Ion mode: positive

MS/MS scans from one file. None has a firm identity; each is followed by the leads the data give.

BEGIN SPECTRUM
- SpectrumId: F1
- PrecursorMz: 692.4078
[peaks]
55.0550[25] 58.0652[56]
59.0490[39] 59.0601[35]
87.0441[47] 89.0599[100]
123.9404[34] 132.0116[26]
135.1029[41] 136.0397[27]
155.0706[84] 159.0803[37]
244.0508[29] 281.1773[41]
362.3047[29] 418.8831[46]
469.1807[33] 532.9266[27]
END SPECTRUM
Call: Small ions: 155.0706 C8H11O3+, 89.0599 C4H9O2+, 87.0441 C4H7O2+, 59.0601 C2H7N2+, 59.0490 C3H7O+, 58.0652 C3H8N+. Often a marker: 89.0599 (polyethylene glycol unit); isomers are possible. Formula: undetermined. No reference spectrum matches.

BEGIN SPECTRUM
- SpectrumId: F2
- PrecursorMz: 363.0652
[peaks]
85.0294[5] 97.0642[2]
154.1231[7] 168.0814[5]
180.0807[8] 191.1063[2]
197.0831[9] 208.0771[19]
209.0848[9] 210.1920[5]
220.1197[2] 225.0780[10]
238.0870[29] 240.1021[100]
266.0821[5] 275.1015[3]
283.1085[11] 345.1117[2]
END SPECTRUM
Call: Mass differences fit SO3 to 283.1085. Small ions: 154.1231 C9H16NO+. Formula: undetermined. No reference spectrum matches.

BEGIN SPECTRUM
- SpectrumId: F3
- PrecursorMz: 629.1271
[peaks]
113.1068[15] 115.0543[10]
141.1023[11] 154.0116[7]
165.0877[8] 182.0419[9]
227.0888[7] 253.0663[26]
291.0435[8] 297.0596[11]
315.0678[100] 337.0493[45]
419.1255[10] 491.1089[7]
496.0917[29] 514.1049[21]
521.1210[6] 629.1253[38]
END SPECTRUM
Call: The ion at 315.0678 would be the monomer if this is a proton-bound dimer. Small ions: 141.1023 C7H13N2O+, 115.0543 C9H7+, 113.1068 C6H13N2+. Formula: undetermined. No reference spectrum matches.

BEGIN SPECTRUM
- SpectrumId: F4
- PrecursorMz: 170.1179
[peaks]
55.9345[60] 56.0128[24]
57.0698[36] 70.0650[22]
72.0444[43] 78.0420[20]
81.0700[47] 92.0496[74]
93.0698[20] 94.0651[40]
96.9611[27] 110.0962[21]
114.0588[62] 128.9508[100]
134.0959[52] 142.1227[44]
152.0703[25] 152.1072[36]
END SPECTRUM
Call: C9H16NO2+; most likely C9H15NO2 as [M+H]+. No structure assigned.
Structure candidates for C9H15NO2 [M+H]+, most likely first: 10% aceclidine, CC(=O)OC1CN2CCC1CC2; 90% not listed
Annotated peaks: 56.0128 C2H2NO+; 57.0698 C4H9+; 70.0650 C4H8N+; 72.0444 C3H6NO+; 81.0700 C6H9+; 92.0496 C6H6N+; 93.0698 C7H9+; 94.0651 C6H8N+; 110.0962 C7H12N+; 134.0959 C9H12N+; 142.1227 C8H16NO+; 152.1072 C9H14NO+

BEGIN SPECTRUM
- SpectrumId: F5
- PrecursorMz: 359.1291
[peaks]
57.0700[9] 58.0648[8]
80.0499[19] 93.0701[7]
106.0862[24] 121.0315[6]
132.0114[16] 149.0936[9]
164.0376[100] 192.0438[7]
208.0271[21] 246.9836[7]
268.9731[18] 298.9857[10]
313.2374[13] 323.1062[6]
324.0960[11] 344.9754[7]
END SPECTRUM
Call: Small ions: 106.0862 C4H12NO2+, 93.0701 C7H9+, 80.0499 C5H6N+, 58.0648 C3H8N+, 57.0700 C4H9+. Formula: undetermined. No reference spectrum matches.

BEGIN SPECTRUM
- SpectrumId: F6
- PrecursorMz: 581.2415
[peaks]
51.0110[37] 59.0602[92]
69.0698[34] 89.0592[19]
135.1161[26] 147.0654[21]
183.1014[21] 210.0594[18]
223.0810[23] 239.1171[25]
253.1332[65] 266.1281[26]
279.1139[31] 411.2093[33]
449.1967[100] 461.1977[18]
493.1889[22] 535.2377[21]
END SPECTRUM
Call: Mass differences fit C5H8O4 to 449.1967. Small ions: 135.1161 C10H15+, 89.0592 C4H9O2+, 69.0698 C5H9+, 59.0602 C2H7N2+. Often a marker: 89.0592 (polyethylene glycol unit); isomers are possible. Formula: undetermined. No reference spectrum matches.

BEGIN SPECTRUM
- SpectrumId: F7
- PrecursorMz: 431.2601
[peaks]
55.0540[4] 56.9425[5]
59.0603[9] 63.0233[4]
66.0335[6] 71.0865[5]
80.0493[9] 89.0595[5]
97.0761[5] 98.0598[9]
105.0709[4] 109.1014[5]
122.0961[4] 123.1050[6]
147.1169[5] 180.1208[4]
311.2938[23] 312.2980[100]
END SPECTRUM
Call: Small ions: 147.1169 C11H15+, 98.0598 C5H8NO+, 97.0761 C5H9N2+, 80.0493 C5H6N+, 66.0335 C4H4N+, 59.0603 C2H7N2+. Formula: undetermined. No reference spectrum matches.

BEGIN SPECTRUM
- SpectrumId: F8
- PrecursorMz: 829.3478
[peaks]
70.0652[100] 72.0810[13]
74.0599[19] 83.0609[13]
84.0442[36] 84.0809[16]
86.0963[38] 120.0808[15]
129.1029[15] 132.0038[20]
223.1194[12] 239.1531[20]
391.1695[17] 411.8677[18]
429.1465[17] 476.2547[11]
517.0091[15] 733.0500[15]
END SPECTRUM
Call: Small ions: 129.1029 C6H13N2O+, 120.0808 C8H10N+, 86.0963 C5H12N+, 84.0809 C5H10N+, 84.0442 C4H6NO+, 83.0609 C4H7N2+, 74.0599 C3H8NO+, 72.0810 C4H10N+, 70.0652 C4H8N+. Often a marker: 86.0963 (leucine or isoleucine immonium), 84.0809 (lysine or pipecolate immonium), 84.0442 (glutamate or glutamine fragment); isomers are possible. Formula: undetermined. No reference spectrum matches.

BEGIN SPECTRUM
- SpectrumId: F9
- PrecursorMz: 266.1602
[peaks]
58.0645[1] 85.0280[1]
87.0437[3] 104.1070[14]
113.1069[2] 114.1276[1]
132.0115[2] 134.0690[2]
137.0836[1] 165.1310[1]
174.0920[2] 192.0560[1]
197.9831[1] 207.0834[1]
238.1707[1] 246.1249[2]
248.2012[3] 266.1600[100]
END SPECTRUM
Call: Mass differences fit C6H10O5 to 104.1070. Small ions: 114.1276 C7H16N+, 113.1069 C6H13N2+, 104.1070 C5H14NO+, 87.0437 C4H7O2+, 58.0645 C3H8N+. Often a marker: 104.1070 (choline); isomers are possible. Tentative formulas, best first: C11H24NO6+, score 0.12. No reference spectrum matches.

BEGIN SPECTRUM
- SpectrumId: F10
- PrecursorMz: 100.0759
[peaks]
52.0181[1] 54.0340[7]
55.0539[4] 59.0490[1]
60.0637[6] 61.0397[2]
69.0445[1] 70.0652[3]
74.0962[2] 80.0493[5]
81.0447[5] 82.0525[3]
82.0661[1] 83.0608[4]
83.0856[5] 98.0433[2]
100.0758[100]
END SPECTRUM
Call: C5H10NO+; most likely C5H9NO as [M+H]+. No structure assigned.

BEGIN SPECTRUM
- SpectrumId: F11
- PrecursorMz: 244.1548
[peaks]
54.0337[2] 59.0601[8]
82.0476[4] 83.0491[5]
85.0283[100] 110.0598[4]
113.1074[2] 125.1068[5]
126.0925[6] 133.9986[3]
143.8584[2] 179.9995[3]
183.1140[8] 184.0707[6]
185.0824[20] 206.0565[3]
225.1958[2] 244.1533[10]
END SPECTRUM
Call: Best ion formula, uncertain: C12H22NO4+. This spectrum alone may not be enough to confirm it.
Annotated peaks: 83.0491 C5H7O+; 85.0283 C4H5O2+; 244.1533 C12H22NO4+ (precursor)

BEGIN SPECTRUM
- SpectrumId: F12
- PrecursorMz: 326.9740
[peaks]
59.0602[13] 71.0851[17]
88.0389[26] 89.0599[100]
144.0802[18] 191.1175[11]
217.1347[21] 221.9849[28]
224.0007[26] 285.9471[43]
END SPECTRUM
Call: Small ions: 89.0599 C4H9O2+, 88.0389 C3H6NO2+, 71.0851 C5H11+, 59.0602 C2H7N2+. Often a marker: 89.0599 (polyethylene glycol unit); isomers are possible. Formula: undetermined. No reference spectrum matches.

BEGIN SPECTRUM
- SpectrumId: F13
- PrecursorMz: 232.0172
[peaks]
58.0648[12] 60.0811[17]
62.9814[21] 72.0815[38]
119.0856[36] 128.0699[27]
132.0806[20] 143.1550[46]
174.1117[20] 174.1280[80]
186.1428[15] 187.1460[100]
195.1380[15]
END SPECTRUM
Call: Formula: undetermined. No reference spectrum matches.

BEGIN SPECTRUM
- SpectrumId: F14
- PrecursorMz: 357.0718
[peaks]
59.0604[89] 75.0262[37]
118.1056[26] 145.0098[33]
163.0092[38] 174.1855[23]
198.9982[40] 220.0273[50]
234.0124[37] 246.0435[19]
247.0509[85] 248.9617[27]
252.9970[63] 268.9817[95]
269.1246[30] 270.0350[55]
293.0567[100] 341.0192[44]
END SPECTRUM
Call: Small ions: 59.0604 C2H7N2+. Formula: undetermined. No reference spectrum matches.

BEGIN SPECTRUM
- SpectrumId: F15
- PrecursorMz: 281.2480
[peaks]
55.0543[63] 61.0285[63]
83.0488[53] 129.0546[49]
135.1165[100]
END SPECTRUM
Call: Ion formula C18H33O2+; adduct and structure open.
Annotated peaks: 55.0543 C4H7+; 61.0285 C2H5O2+; 83.0488 C5H7O+; 135.1165 C10H15+

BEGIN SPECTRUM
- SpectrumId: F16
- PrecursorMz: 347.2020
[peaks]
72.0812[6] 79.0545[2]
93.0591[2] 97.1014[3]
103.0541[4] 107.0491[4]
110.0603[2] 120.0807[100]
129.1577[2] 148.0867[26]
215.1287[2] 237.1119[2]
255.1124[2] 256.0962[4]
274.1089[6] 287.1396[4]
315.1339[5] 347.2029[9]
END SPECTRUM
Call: Best ion formula, uncertain: C17H27N6S+.
Structure candidates for C17H27N6S [M]+, most likely first: 30% CC(C)N(c1n[n+](C)c(N=Nc2ccc(N(C)C)cc2)s1)C(C)C; 70% not listed
Annotated peaks: 72.0812 C4H10N+; 120.0807 C8H10N+; 148.0867 C8H10N3+; 347.2029 C17H27N6S+ (precursor)

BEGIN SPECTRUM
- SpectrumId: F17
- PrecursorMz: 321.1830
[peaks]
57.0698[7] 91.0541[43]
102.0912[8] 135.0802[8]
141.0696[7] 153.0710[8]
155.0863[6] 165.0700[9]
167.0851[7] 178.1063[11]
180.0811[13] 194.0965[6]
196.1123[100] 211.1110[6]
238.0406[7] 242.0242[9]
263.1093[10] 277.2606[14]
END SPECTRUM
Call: Best ion formula, uncertain: C18H21N6+.
Structure candidates for C18H21N6 [M]+, most likely first: 30% CN(Cc1ccccc1)c1ccc(N=Nc2n(C)nc[n+]2C)cc1; 7% CN(Cc1ccccc1)c1ccc(N=Nc2nc[n+](C)n2C)cc1; 63% not listed
Annotated peaks: 57.0698 C4H9+; 91.0541 C7H7+; 141.0696 C11H9+; 155.0863 C12H11+; 165.0700 C13H9+; 167.0851 C13H11+; 180.0811 C13H10N+; 194.0965 C14H12N+; 196.1123 C14H14N+

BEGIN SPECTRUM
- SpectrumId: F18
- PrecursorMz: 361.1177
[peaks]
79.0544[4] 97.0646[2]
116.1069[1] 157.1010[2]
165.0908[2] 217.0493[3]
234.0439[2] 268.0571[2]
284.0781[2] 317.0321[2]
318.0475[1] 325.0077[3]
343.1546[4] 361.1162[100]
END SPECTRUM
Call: Small ions: 157.1010 C12H13+, 116.1069 C6H14NO+, 97.0646 C6H9O+, 79.0544 C6H7+. Formula: undetermined. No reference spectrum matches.

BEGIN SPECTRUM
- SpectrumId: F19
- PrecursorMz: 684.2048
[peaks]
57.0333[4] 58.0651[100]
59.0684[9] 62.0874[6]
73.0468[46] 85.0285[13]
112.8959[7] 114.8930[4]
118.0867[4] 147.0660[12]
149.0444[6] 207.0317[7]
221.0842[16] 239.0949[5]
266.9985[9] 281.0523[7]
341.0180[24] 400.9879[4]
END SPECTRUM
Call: Small ions: 85.0285 C4H5O2+, 58.0651 C3H8N+. Formula: undetermined. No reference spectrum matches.

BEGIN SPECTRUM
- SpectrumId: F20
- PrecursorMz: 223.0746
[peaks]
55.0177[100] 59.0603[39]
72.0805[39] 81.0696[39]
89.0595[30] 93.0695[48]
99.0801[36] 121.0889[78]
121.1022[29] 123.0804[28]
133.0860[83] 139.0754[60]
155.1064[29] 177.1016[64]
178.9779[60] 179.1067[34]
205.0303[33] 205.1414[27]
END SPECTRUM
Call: Small ions: 155.1064 C9H15O2+, 133.0860 C6H13O3+, 89.0595 C4H9O2+, 81.0696 C6H9+, 72.0805 C4H10N+, 59.0603 C2H7N2+, 55.0177 C3H3O+. Often a marker: 133.0860 (polyethylene glycol unit), 89.0595 (polyethylene glycol unit); isomers are possible. Formula: undetermined. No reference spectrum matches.

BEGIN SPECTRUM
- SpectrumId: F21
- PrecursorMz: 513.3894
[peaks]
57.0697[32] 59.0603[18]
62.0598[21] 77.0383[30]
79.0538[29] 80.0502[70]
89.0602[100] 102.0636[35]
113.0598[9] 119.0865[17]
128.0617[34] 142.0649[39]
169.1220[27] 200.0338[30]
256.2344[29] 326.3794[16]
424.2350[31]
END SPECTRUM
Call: Small ions: 142.0649 C10H8N+, 113.0598 C6H9O2+, 89.0602 C4H9O2+, 79.0538 C6H7+, 77.0383 C6H5+, 62.0598 C2H8NO+, 59.0603 C2H7N2+, 57.0697 C4H9+. Often a marker: 89.0602 (polyethylene glycol unit); isomers are possible. Formula: undetermined. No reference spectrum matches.

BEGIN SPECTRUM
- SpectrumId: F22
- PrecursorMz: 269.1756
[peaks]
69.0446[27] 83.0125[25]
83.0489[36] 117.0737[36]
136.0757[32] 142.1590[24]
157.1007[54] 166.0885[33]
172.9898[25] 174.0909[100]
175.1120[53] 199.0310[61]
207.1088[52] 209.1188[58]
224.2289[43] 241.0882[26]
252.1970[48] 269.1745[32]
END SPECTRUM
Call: Small ions: 83.0489 C5H7O+, 83.0125 C4H3O2+, 69.0446 C3H5N2+. Formula: undetermined. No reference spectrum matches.

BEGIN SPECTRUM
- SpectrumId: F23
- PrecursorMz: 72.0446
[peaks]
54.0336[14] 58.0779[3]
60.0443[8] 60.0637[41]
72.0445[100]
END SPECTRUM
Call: C3H6NO+; most likely C3H5NO as [M+H]+. No structure assigned.

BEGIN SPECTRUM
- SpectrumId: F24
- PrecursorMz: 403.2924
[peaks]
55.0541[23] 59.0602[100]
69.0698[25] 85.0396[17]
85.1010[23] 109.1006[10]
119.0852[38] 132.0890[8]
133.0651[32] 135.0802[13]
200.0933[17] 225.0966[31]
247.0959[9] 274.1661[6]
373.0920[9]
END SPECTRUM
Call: Tentative formulas, best first: C19H39N4O5+, score 0.52. Top candidate: [M+H]+ of C19H38N4O5. Under C19H39N4O5+: main product ions: 274.1661 C13H24NO5+, 135.0802 C9H11O+, 133.0651 C9H9O+, 119.0852 C9H11+, 109.1006 C8H13+, 85.1010 C6H13+, 85.0396 C3H5N2O+, 69.0698 C5H9+, 59.0602 C2H7N2+, 55.0541 C4H7+. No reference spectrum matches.

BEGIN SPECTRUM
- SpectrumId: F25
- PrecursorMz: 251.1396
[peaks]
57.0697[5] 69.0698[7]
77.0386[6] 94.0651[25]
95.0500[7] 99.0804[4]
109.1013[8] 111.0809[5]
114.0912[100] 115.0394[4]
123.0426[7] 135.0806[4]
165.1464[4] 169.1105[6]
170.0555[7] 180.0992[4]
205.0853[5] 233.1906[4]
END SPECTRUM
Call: Likely 1-Phenylurea-3-hexanoic acid, O=C(O)CCCCCNC(=O)Nc1ccccc1 (C13H18N2O3, [M+H]+).
Structure candidates for C13H18N2O3 [M+H]+, most likely first: 72% 1-Phenylurea-3-hexanoic acid, O=C(O)CCCCCNC(=O)Nc1ccccc1; 28% not listed
Annotated peaks: 57.0697 C4H9+; 69.0698 C5H9+; 77.0386 C6H5+ phenyl; 94.0651 C6H8N+; 95.0500 C6H7O+; 99.0804 C6H11O+; 109.1013 C8H13+; 111.0809 C7H11O+; 114.0912 C6H12NO+; 135.0806 C9H11O+; 205.0853 C12H13O3+
